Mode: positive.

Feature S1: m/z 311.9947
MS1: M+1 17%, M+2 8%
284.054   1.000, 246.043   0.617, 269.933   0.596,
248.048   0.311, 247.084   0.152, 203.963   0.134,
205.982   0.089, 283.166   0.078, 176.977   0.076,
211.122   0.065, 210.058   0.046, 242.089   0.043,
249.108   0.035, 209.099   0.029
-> Likely inorganic or metal-containing ion. This scan alone may not settle the call. Elutes at 2.0 min. Energy setting: 35.

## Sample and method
Source given for the study: Brassica oleracea var. capitata
Instrument: LTQ-FT (Thermo Fisher Scientific)
This injection: cultivar: Hatukoi; organism: Brassica oleracea var. capitata; tissue: leaf
Dataset: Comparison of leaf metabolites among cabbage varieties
